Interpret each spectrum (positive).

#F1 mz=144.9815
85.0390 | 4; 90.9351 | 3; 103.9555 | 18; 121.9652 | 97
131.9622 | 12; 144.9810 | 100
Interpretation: Likely inorganic or metal-containing ion. RT = 594 s

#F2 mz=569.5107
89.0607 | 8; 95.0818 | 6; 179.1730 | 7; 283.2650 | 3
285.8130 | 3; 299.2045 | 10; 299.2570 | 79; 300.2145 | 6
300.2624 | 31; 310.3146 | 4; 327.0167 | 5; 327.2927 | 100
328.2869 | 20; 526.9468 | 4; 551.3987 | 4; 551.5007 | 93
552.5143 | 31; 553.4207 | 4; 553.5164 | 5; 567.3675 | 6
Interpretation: Composition C35H69O5+; not identified further. A better scan would help confirm this. RT = 558 s.
Peaks: 299.2570 = C18H35O3+; 551.5007 = C35H67O4+ (H2O lost)

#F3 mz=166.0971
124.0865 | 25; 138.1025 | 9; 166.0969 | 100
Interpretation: Likely formula C8H11N3O ([M+H]+, ion C8H12N3O+). RT = 585 s.
Peaks: 124.0865 = C6H10N3+ (C2H2O lost); 138.1025 = C7H12N3+ (CO lost); 166.0969 = C8H12N3O+ precursor

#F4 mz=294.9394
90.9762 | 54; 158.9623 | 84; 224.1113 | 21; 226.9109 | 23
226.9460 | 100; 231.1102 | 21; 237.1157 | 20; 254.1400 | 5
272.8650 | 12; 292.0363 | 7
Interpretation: Probably not a sample metabolite as such: salt cluster ion, C4H4O8Na5+. A better scan would help confirm this. RT = 596 s

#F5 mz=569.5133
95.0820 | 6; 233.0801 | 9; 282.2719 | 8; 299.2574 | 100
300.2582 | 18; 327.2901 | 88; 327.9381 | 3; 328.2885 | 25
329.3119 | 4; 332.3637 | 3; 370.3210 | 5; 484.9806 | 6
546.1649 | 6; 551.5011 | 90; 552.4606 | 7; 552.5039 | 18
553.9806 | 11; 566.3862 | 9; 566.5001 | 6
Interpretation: Likely formula C35H68O5 ([M+H]+, ion C35H69O5+). A better scan would help confirm this. RT = 559 s.
Peaks: 299.2574 = C18H35O3+; 327.2901 = C20H39O3+; 551.5011 = C35H67O4+ (H2O lost)

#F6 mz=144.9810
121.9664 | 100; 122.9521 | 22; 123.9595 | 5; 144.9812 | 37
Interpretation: Best ion formula, uncertain: C2H7ClO3P+. Some main peaks are unassigned, so the spectrum may be mixed. RT = 571 s

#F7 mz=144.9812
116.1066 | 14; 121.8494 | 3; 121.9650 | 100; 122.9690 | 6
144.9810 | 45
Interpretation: Best ion formula, uncertain: C2H7ClO3P+. Some main peaks are unassigned, so the spectrum may be mixed. RT = 578 s

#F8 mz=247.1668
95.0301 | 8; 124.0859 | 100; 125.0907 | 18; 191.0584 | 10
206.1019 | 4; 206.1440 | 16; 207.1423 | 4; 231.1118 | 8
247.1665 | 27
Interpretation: Composition C12H19N6+; not identified further. A better scan would help confirm this. RT = 591 s.
Peaks: 124.0859 = C6H10N3+ (C6H9N3 lost); 247.1665 = C12H19N6+ precursor

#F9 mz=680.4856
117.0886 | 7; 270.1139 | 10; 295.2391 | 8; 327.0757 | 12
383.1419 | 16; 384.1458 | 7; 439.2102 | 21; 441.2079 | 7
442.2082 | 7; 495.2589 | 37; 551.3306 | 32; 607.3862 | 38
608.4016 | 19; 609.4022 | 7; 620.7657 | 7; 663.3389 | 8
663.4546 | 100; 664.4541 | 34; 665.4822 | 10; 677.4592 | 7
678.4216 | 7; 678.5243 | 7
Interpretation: [M+NH4]+ of C42H63O4P; best candidate, uncertain: Tris(2,4-di-tert-butylphenyl)phosphate, CC(C)(C)c1ccc(OP(=O)(Oc2ccc(C(C)(C)C)cc2C(C)(C)C)Oc2ccc(C(C)(C)C)cc2C(C)(C)C)c(C(C)(C)C)c1. A better scan would help confirm this. RT = 554 s.
Structure candidates for C42H63O4P [M+NH4]+, most likely first: Tris(2,4-di-tert-butylphenyl)phosphate, CC(C)(C)c1ccc(OP(=O)(Oc2ccc(C(C)(C)C)cc2C(C)(C)C)Oc2ccc(C(C)(C)C)cc2C(C)(C)C)c(C(C)(C)C)c1 0.59; something else 0.41
Peaks: 383.1419 = C22H24O4P+; 442.2082 = C25H33NO4P+; 495.2589 = C30H40O4P+ (C12H27N lost); 551.3306 = C34H48O4P+ (C8H19N lost); 607.3862 = C38H56O4P+ (C4H11N lost); 663.4546 = C42H64O4P+ (NH3 lost)

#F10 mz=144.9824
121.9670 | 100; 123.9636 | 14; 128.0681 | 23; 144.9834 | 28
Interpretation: Composition C5H2N2NaS+; not identified further. A better scan would help confirm this. Some main peaks are unassigned, so the spectrum may be mixed. RT = 592 s

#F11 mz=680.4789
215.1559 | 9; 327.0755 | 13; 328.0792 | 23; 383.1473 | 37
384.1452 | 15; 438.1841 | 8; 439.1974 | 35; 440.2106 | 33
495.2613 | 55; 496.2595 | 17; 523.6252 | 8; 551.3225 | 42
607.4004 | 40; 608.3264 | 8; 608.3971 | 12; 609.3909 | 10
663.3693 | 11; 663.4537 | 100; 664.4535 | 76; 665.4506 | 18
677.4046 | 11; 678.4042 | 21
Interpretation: Best ion formula, uncertain: C42H67NO4P+. A better scan would help confirm this. RT = 555 s.
Peaks: 439.1974 = C26H32O4P+; 495.2613 = C30H40O4P+ (C12H27N lost); 496.2595 = C29H39NO4P+ (C13H28 lost); 551.3225 = C34H48O4P+ (C8H19N lost); 663.4537 = C42H64O4P+ (NH3 lost); 664.4535 = C41H63NO4P+ (CH4 lost)

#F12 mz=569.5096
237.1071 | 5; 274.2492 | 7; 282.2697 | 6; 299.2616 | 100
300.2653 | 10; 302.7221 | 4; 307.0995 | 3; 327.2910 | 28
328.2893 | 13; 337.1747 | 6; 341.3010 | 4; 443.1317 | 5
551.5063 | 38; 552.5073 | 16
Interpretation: Composition C35H69O5+; not identified further. A better scan would help confirm this. Some main peaks are unassigned, so the spectrum may be mixed. RT = 560 s

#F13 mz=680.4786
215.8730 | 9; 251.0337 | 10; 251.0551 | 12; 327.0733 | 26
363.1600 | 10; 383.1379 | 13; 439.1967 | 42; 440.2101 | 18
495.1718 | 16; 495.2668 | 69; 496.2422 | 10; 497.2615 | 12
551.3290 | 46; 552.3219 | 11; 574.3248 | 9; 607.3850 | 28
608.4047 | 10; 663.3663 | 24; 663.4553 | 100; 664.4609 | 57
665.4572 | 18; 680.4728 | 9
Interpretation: [M+NH4]+ of C42H63O4P, probably Tris(2,4-di-tert-butylphenyl)phosphate, CC(C)(C)c1ccc(OP(=O)(Oc2ccc(C(C)(C)C)cc2C(C)(C)C)Oc2ccc(C(C)(C)C)cc2C(C)(C)C)c(C(C)(C)C)c1. Likely class: Organic phosphoric acids and derivatives. RT = 555 s.
Structure candidates for C42H63O4P [M+NH4]+, most likely first: Tris(2,4-di-tert-butylphenyl)phosphate, CC(C)(C)c1ccc(OP(=O)(Oc2ccc(C(C)(C)C)cc2C(C)(C)C)Oc2ccc(C(C)(C)C)cc2C(C)(C)C)c(C(C)(C)C)c1 0.77; something else 0.23
Peaks: 327.0733 = C18H16O4P+; 383.1379 = C22H24O4P+; 439.1967 = C26H32O4P+; 495.2668 = C30H40O4P+ (C12H27N lost); 551.3290 = C34H48O4P+ (C8H19N lost); 552.3219 = C33H47NO4P+ (C9H20 lost); 607.3850 = C38H56O4P+ (C4H11N lost); 663.4553 = C42H64O4P+ (NH3 lost); 680.4728 = C42H67NO4P+ precursor

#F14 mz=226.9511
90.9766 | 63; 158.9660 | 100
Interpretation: Probably not a sample metabolite as such: salt cluster ion, C3H3O6Na4+. RT = 594 s

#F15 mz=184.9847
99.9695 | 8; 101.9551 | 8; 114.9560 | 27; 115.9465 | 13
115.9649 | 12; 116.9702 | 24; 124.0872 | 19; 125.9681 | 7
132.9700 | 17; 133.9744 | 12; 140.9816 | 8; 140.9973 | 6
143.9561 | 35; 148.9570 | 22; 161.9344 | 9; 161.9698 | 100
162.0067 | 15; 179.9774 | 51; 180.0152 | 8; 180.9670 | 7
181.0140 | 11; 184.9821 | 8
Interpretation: Likely inorganic or metal-containing ion. A better scan would help confirm this. RT = 598 s

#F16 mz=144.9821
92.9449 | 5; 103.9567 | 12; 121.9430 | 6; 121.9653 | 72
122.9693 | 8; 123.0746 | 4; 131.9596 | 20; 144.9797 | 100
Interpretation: Probably not a sample metabolite as such: chromium adduct ion, CrC2H7NO3+. RT = 593 s

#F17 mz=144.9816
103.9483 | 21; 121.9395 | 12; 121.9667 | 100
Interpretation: Best ion formula, uncertain: C2H7ClO3P+. Some main peaks are unassigned, so the spectrum may be mixed. RT = 566 s

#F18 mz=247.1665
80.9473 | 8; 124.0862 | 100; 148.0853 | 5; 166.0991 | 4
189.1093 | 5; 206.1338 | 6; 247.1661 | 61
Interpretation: Best ion formula, uncertain: C16H23O2+. RT = 592 s

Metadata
Sample origin: Staphylococcus aureus
Acquired on: maXis
Preparation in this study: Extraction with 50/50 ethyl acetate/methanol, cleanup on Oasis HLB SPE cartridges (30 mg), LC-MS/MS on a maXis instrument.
Clinical group: atopic dermatitis
Material: bacterial isolate extract
Extract: ethyl acetate/methanol 50/50, SPE Oasis HLB
Dataset: Staphylococcus aureus with Solid Phase Extraction
Keywords: metabolomics, LC-MS
Repository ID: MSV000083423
